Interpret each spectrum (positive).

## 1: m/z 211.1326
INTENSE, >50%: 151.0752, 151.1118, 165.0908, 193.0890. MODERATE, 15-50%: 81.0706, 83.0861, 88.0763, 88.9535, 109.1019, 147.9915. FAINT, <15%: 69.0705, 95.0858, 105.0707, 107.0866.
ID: C12H19O3+; most likely C12H18O3 as [M+H]+. No structure assigned. Confidence 0.71. It comes off at 4.7 min.
Peak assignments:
- 69.0705: C5H9+
- 81.0706: C6H9+
- 83.0861: C6H11+
- 95.0858: C7H11+
- 105.0707: C8H9+
- 107.0866: C8H11+
- 109.1019: C8H13+
- 151.0752: C9H11O2+ loss of C3H8O
- 151.1118: C10H15O+ loss of C2H4O2
- 165.0908: C10H13O2+ loss of C2H6O
Ranked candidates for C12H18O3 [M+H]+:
- 3-[(E)-oct-1-enyl]oxolane-2,5-dione, CCCCCCC=CC1CC(=O)OC1=O (15%)
- Dihydro-3-(2-octenyl)-2,5-furandione, CCCCCC=CCC1CC(=O)OC1=O (15%)
- 3-oct-3-enyloxolane-2,5-dione, CCCCC=CCCC1CC(=O)OC1=O (3%)
- something else (67%)

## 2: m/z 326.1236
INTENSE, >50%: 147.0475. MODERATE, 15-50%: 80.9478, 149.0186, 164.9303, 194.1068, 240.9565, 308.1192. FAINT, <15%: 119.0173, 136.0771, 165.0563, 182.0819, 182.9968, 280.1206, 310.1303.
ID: Ion formula C15H20NO7+; adduct and structure open. Another ion of the same compound would help confirm this. Much of the strong signal is not assigned to this ion. It comes off at 0.4 min.

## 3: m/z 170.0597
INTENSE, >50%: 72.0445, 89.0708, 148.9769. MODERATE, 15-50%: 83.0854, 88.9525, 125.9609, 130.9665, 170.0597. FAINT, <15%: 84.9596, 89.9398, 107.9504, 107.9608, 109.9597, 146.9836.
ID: Best ion formula, uncertain: C11H8NO+. Possibly formed in the source. Much of the strong signal is not assigned to this ion. It comes off at 0.9 min.

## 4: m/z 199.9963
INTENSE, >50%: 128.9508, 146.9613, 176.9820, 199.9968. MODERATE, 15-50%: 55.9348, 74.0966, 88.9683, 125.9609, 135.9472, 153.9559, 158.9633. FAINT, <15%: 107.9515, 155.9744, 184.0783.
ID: Reads as inorganic or metal-containing ion. Confidence 0.80. It comes off at 1.0 min.

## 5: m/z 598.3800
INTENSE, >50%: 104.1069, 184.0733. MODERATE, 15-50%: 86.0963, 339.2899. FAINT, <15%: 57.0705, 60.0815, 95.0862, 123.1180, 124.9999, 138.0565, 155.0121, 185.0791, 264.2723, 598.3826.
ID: By mass alone: 104.1069 C5H14NO+, 86.0963 C5H12N+, 60.0815 C3H10N+. It comes off at 5.3 min.

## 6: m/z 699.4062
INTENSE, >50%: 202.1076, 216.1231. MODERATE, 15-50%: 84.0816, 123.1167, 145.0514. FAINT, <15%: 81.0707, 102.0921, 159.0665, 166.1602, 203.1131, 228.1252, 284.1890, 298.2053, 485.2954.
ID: By mass alone: 123.1167 C9H15+, 102.0921 C5H12NO+, 84.0816 C5H10N+, 81.0707 C6H9+. It comes off at 2.3 min.

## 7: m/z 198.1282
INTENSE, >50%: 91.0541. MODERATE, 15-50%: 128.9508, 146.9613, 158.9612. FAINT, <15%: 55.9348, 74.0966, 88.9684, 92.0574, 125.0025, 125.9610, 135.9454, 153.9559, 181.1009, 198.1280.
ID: Ion formula C14H16N+; adduct and structure open. It comes off at 2.3 min.

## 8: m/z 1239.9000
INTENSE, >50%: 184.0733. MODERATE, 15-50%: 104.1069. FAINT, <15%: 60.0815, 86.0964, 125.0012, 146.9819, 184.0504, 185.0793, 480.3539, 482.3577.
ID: By mass alone: 104.1069 C5H14NO+, 86.0964 C5H12N+. It comes off at 5.2 min.

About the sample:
Organism or sample type: Homo sapiens
MS platform: Q Exactive
Preparation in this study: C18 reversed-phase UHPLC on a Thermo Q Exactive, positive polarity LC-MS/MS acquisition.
Material: blood plasma
Method: C18 RP-UHPLC, positive mode, Q Exactive
Project: ONR HumanStudy
Repository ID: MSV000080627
